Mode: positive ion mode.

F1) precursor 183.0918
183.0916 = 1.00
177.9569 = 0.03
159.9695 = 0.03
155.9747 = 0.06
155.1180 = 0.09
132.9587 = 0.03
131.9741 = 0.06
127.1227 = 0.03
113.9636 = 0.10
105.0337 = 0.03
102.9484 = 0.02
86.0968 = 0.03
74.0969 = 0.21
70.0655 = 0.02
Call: Fragments with one fitting formula: 86.0968 C5H12N+, 74.0969 C4H12N+. Retention 3.1 min.

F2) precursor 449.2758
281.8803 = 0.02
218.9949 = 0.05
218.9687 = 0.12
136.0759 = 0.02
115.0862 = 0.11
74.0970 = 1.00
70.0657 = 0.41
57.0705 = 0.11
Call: Fragments with one fitting formula: 115.0862 C5H11N2O+, 74.0970 C4H12N+. Retention 3.1 min.

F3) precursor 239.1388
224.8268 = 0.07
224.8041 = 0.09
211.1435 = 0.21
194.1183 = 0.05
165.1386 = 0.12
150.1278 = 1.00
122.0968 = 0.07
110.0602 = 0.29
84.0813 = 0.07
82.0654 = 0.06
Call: Ion formula probably C12H19N2O3+. Retention 3.2 min.
Assigned peaks: 82.0654 C5H8N+ loss of C7H11NO3; 84.0813 C5H10N+ loss of C7H9NO3; 110.0602 C6H8NO+ loss of C6H11NO2; 122.0968 C8H12N+ loss of C4H7NO3; 150.1278 C10H16N+ loss of C2H3NO3; 165.1386 C10H17N2+ loss of C2H2O3; 194.1183 C11H16NO2+ loss of CH3NO; 211.1435 C11H19N2O2+ loss of CO

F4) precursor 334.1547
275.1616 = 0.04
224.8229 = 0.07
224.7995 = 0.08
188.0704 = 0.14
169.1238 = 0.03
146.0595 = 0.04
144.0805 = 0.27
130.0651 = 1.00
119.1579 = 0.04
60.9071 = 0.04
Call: Tentatively O=C(O)C(Cc1c[nH]c2ccccc12)NCc1c[nH]c2ccccc12 (C20H19N3O2, [M+H]+). Likely class: Indoles and derivatives. Retention 3.2 min.
Assigned peaks: 130.0651 C9H8N+; 144.0805 C10H10N+ loss of C10H10N2O2; 188.0704 C11H10NO2+ loss of C9H10N2
Chance of each structure for C20H19N3O2 [M+H]+: O=C(O)C(Cc1c[nH]c2ccccc12)NCc1c[nH]c2ccccc12, p=0.66; something else, p=0.34

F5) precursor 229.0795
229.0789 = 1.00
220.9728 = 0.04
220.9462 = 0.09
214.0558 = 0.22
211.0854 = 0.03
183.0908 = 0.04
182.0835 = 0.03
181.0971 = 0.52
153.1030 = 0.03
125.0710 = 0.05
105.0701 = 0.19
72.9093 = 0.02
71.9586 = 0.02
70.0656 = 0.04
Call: Ion formula probably C13H13N2S+. The call may need more than this one scan. Retention 3.3 min.

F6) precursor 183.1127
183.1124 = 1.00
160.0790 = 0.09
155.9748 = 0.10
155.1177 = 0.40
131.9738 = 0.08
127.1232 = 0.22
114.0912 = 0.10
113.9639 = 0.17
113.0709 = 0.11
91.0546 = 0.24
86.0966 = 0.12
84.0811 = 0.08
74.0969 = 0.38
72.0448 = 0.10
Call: Ion formula probably C9H15N2O2+. The call may need more than this one scan. Retention 3.3 min.
Assigned peaks: 72.0448 C3H6NO+ loss of C6H9NO; 74.0969 C4H12N+ loss of C5H3NO2; 84.0811 C5H10N+ loss of C4H5NO2; 86.0966 C5H12N+ loss of C4H3NO2; 91.0546 C7H7+ loss of C2H8N2O2; 113.0709 C5H9N2O+ loss of C4H6O; 114.0912 C6H12NO+ loss of C3H3NO; 127.1232 C7H15N2+ loss of C2O2; 155.1177 C8H15N2O+ loss of CO; 183.1124 C9H15N2O2+ precursor
Chance of each structure for C9H14N2O2 [M+H]+: Cyclo(dehydroala-Leu), C=C1NC(=O)C(CC(C)C)NC1=O, p=0.16; Cyclo-(dehydroAla-Ile), C=C1NC(=O)C(C(C)CC)NC1=O, p=0.03; something else, p=0.81

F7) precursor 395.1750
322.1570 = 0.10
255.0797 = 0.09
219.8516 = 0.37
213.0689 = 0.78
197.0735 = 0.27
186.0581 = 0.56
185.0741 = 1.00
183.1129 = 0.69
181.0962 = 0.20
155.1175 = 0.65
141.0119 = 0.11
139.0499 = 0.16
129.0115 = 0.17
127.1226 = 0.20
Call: Fragments with one fitting formula: 155.1175 C8H15N2O+, 139.0499 C6H7N2O2+, 127.1226 C7H15N2+. Retention 3.3 min.

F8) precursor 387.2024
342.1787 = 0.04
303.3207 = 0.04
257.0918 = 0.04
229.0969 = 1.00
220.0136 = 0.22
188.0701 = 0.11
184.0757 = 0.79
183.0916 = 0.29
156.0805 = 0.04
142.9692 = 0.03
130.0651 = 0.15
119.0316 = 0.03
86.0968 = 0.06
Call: Tentative formulas, best first: C20H27N4O4+ (69% of fragment height). Top candidate: [M+H]+ of C20H26N4O4. If C20H27N4O4+: fragment formulas: 229.0969 C13H13N2O2+, 188.0701 C11H10NO2+, 184.0757 C12H10NO+, 183.0916 C12H11N2+, 130.0651 C9H8N+, 86.0968 C5H12N+. Retention 3.3 min.

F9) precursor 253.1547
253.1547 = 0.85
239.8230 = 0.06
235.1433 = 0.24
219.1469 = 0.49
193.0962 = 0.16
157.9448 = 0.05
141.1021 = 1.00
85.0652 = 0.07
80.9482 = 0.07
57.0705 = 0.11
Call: Ion formula probably C13H21N2O3+. Another ion of the same compound would help confirm this. Retention 3.4 min.
Assigned peaks: 57.0705 C4H9+ loss of C9H12N2O3; 85.0652 C5H9O+ loss of C8H12N2O2; 141.1021 C7H13N2O+ loss of C6H8O2; 253.1547 C13H21N2O3+ precursor

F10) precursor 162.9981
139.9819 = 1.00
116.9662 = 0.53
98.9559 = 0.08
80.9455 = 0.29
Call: Likely inorganic or metal-containing ion. Retention 3.4 min.

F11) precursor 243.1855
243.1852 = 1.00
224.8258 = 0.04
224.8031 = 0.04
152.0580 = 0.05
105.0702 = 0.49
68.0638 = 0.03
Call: Likely formula C16H22N2 ([M+H]+, ion C16H23N2+). Retention 3.4 min.
Assigned peaks: 105.0702 C8H9+ loss of C8H14N2; 243.1852 C16H23N2+ precursor

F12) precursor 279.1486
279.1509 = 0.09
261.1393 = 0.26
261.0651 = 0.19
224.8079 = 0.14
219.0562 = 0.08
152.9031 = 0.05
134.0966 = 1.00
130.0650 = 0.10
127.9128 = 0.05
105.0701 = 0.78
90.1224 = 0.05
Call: Likely 1-(1H-indol-3-yl)-2-(2-phenylethylamino)ethanone, O=C(CNCCc1ccccc1)c1c[nH]c2ccccc12 (C18H18N2O, [M+H]+). Likely class: Indoles and derivatives. Retention 3.4 min.
Assigned peaks: 105.0701 C8H9+ (*CCc1ccccc1); 130.0650 C9H8N+ indolylmethyl (quinolinium); 134.0966 C9H12N+ (*CNCCc1ccccc1); 261.1393 C18H17N2+ loss of H2O; 279.1509 C18H19N2O+ precursor
Chance of each structure for C18H18N2O [M+H]+: 1-(1H-indol-3-yl)-2-(2-phenylethylamino)ethanone, O=C(CNCCc1ccccc1)c1c[nH]c2ccccc12, p=0.73; something else, p=0.27

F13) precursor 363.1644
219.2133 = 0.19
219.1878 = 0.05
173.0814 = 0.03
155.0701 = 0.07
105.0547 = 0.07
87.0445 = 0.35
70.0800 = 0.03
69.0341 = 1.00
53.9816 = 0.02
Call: Tentatively CC(O)CC(=O)OC(C)CC(=O)OC(C)CC(=O)OC(C)CC(=O)O (C16H26O9, [M+H]+). Likely class: Carboxylic acids and derivatives. Retention 3.4 min.
Assigned peaks: 69.0341 C4H5O+; 87.0445 C4H7O2+; 105.0547 C4H9O3+; 155.0701 C8H11O3+
Chance of each structure for C16H26O9 [M+H]+: CC(O)CC(=O)OC(C)CC(=O)OC(C)CC(=O)OC(C)CC(=O)O, p=0.56; something else, p=0.44

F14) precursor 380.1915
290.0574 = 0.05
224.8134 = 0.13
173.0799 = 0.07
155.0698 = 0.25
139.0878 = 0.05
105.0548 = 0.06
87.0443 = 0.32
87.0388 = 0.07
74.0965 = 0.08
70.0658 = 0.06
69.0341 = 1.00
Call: Likely CC(O)CC(=O)OC(C)CC(=O)OC(C)CC(=O)OC(C)CC(=O)O (C16H26O9, [M+NH4]+). Likely class: Carboxylic acids and derivatives. Retention 3.4 min.
Assigned peaks: 69.0341 C4H5O+; 87.0443 C4H7O2+; 105.0548 C4H9O3+; 155.0698 C8H11O3+
Chance of each structure for C16H26O9 [M+NH4]+: CC(O)CC(=O)OC(C)CC(=O)OC(C)CC(=O)OC(C)CC(=O)O, p=0.76; something else, p=0.24

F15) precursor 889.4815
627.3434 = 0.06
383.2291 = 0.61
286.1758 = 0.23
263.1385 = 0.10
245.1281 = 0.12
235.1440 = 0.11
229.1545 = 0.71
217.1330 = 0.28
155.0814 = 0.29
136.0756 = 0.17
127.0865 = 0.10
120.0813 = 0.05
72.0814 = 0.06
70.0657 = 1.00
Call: [M+H]+ of C46H64N8O10; a weak lead is CCC(C)C(NC(=O)C1CCCN1C(=O)CNC(=O)C1CCCN1C(=O)C(Cc1ccccc1)NC(=O)C1CCCN1C(=O)C(Cc1ccc(O)cc1)NC(=O)C(N)C(C)C)C(=O)O or something close to it. Retention 3.5 min.
Assigned peaks: 70.0657 C4H8N+; 72.0814 C4H10N+; 120.0813 C8H10N+; 127.0865 C6H11N2O+; 136.0756 C8H10NO+; 155.0814 C7H11N2O2+; 217.1330 C13H17N2O+; 229.1545 C11H21N2O3+; 235.1440 C13H19N2O2+; 245.1281 C14H17N2O2+; 263.1385 C14H19N2O3+; 286.1758 C13H24N3O4+; 383.2291 C18H31N4O5+; 627.3434 C38H47N2O6+
Chance of each structure for C46H64N8O10 [M+H]+: CCC(C)C(NC(=O)C1CCCN1C(=O)CNC(=O)C1CCCN1C(=O)C(Cc1ccccc1)NC(=O)C1CCCN1C(=O)C(Cc1ccc(O)cc1)NC(=O)C(N)C(C)C)C(=O)O, p=0.23; CCC(C)C(NC(=O)C1CCCN1C(=O)CNC(=O)C1CCCN1C(=O)C(Cc1ccccc1)NC(=O)C1CCCN1C(=O)C(NC(=O)C(N)Cc1ccc(O)cc1)C(C)C)C(=O)O (in silico), p=0.03; something else, p=0.74

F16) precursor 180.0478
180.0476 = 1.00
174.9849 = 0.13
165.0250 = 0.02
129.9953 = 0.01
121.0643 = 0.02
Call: Composition C9H10NOS+; not identified further. This scan alone may not settle the call. Retention 3.5 min.

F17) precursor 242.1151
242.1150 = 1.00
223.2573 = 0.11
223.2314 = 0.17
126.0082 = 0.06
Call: Composition C13H17NNaO2+; not identified further. Another ion of the same compound would help confirm this. Retention 3.5 min.

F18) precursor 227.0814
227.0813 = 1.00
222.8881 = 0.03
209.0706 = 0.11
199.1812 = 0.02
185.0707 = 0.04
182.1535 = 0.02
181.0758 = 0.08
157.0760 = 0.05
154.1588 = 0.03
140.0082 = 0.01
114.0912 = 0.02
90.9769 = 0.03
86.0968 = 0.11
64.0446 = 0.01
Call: Ion formula probably C13H11N2O2+. Retention 3.5 min.
Assigned peaks: 157.0760 C10H9N2+ loss of C3H2O2; 181.0758 C12H9N2+ loss of CH2O2; 185.0707 C11H9N2O+ loss of C2H2O; 209.0706 C13H9N2O+ loss of H2O; 227.0813 C13H11N2O2+ precursor
Chance of each structure for C13H10N2O2 [M+H]+: Sphecoline G, CC(=O)c1nc(O)cc2c1[nH]c1ccccc12, p=0.06; 9-aminoacridine-2,4-diol, Nc1c2ccccc2nc2c(O)cc(O)cc12, p=0.04; something else, p=0.90

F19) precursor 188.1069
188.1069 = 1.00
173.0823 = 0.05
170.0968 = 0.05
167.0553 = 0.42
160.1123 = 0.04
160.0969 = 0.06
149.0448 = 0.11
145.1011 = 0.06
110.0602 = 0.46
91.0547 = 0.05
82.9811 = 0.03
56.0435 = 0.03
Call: Composition C12H14NO+; not identified further. This scan alone may not settle the call. Retention 3.5 min.

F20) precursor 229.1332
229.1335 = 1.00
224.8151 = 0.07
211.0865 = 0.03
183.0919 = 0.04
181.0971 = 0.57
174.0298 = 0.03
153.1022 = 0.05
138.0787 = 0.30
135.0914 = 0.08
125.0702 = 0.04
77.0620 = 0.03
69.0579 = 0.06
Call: Composition C14H17N2O+; not identified further. This scan alone may not settle the call. Retention 3.5 min.

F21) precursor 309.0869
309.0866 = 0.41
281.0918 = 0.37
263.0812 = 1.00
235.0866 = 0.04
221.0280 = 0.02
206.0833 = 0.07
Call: Likely Flazin, O=C(O)c1cc2c([nH]c3ccccc32)c(-c2ccc(CO)o2)n1 (C17H12N2O4, [M+H]+). Retention 3.5 min.
Assigned peaks: 263.0812 C16H11N2O2+ loss of CH2O2; 281.0918 C16H13N2O3+ loss of CO; 309.0866 C17H13N2O4+ precursor
Chance of each structure for C17H12N2O4 [M+H]+: Flazin, O=C(O)c1cc2c([nH]c3ccccc32)c(-c2ccc(CO)o2)n1, p=0.76; something else, p=0.24

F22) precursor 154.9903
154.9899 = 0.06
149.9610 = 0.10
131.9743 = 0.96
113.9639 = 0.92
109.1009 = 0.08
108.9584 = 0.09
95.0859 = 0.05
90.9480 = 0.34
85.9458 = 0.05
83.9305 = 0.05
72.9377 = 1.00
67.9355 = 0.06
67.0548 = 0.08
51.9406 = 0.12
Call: Likely inorganic or metal-containing ion. Retention 3.5 min.

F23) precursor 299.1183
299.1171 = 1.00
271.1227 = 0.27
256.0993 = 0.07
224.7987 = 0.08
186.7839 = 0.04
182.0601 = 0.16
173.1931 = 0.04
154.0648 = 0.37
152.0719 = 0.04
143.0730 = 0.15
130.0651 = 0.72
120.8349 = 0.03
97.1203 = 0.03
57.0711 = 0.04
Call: Ion formula probably C20H15N2O+. Retention 3.6 min.
Assigned peaks: 130.0651 C9H8N+ loss of C11H7NO; 143.0730 C10H9N+•; 154.0648 C11H8N+ loss of C9H7NO; 182.0601 C12H8NO+ loss of C8H7N; 271.1227 C19H15N2+ loss of CO; 299.1171 C20H15N2O+ precursor

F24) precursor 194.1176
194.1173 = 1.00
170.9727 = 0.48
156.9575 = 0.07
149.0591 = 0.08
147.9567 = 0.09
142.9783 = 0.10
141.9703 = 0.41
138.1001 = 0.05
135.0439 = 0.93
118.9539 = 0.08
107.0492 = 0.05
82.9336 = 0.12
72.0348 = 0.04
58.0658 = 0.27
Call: Composition C11H16NO2+; not identified further. This scan alone may not settle the call. Retention 3.6 min.
Assigned peaks: 58.0658 C3H8N+ loss of C8H8O2; 107.0492 C7H7O+ loss of C4H9NO; 135.0439 C8H7O2+ loss of C3H9N; 149.0591 C9H9O2+ loss of C2H7N; 194.1173 C11H16NO2+ precursor

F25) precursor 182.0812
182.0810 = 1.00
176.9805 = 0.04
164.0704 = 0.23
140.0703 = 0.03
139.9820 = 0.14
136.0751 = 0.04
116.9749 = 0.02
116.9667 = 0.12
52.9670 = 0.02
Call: Ion formula probably C9H12NO3+. Retention 3.7 min.

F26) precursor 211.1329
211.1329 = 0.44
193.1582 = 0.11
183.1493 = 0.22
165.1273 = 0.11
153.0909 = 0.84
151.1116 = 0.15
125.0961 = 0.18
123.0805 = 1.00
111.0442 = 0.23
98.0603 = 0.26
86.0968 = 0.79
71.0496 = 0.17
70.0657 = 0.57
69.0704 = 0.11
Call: Losses from the precursor: CH2O2 to 165.1273, C2H4O2 to 151.1116. Fragments with one fitting formula: 165.1273 C11H17O+, 151.1116 C10H15O+, 125.0961 C8H13O+, 123.0805 C8H11O+, 111.0442 C6H7O2+, 86.0968 C5H12N+, 71.0496 C4H7O+, 69.0704 C5H9+. Often a marker: 86.0968 (leucine or isoleucine immonium); isomers are possible. Retention 3.7 min.

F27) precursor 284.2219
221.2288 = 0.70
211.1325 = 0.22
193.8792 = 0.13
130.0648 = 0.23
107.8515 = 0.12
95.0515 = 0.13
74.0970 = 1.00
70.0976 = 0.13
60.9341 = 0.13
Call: Ion formula probably C16H30NO3+. This scan alone may not settle the call. Retention 3.7 min.
Assigned peaks: 74.0970 C4H12N+; 130.0648 C9H8N+ loss of C7H22O3; 211.1325 C12H19O3+ loss of C4H11N

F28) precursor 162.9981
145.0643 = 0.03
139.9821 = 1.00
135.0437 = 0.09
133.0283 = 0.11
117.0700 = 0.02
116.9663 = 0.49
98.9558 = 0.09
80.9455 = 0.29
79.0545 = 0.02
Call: Likely inorganic or metal-containing ion. This scan alone may not settle the call. Retention 3.7 min.

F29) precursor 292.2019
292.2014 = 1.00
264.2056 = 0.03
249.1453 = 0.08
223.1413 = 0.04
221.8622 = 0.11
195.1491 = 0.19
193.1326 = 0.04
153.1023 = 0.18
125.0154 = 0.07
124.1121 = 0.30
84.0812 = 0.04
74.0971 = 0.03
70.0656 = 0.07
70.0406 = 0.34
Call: Fragments with one fitting formula: 153.1023 C8H13N2O+, 124.1121 C8H14N+, 84.0812 C5H10N+, 70.0656 C4H8N+. Often a marker: 70.0656 (proline immonium); isomers are possible. Retention 3.8 min.

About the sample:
Organism: Escherichia coli
Instrument: Q Exactive HF
Study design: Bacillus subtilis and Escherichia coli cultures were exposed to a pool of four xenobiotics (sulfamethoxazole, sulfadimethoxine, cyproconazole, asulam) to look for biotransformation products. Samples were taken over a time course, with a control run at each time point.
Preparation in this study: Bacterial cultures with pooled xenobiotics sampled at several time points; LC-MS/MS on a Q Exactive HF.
Method: Q Exactive HF
Time: time point 1
Data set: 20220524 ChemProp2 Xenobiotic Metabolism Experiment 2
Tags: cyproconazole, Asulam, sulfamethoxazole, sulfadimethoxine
